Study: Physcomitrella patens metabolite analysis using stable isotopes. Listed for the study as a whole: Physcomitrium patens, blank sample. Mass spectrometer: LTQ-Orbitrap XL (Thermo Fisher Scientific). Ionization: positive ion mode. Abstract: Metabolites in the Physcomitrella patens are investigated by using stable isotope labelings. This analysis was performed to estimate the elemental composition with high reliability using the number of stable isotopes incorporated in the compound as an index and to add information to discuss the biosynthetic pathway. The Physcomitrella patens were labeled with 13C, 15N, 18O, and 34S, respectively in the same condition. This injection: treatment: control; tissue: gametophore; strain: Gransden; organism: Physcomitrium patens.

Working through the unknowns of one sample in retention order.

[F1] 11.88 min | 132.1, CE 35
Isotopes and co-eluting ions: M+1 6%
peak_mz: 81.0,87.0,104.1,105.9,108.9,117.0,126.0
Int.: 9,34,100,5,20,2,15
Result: The ion is C6H14NO2+.

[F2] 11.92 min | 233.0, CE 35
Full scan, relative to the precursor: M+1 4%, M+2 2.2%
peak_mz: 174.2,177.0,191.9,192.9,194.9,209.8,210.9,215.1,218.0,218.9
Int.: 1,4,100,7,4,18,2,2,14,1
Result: Likely inorganic or metal-containing ion. Confidence 0.80.

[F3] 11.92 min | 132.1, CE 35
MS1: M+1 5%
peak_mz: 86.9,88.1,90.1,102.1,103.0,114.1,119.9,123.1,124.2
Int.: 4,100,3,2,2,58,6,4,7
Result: Tentative composition C6H14NO2+.

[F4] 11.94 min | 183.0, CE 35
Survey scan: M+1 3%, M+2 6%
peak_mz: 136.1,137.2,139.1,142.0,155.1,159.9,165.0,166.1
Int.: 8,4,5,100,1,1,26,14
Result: Likely inorganic or metal-containing ion. A better scan would help confirm this. Confidence 0.78.

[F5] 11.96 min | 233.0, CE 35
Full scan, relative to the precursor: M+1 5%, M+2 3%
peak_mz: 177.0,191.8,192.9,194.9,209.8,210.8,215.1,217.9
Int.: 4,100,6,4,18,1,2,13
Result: Likely inorganic or metal-containing ion. A better scan would help confirm this. Confidence 0.78.

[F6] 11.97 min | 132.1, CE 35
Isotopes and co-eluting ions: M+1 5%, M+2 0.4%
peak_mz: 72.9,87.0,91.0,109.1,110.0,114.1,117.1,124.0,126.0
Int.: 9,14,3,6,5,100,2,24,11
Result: The ion is C6H14NO2+.

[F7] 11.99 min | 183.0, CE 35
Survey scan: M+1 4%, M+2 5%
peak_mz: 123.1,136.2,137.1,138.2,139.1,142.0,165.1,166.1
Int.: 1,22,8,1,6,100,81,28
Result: Likely inorganic or metal-containing ion. A better scan would help confirm this. Confidence 0.78.

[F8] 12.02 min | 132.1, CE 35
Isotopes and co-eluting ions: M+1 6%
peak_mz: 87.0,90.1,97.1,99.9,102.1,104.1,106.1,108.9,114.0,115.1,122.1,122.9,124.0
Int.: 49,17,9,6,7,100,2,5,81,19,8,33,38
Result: Tentative composition C6H14NO2+.
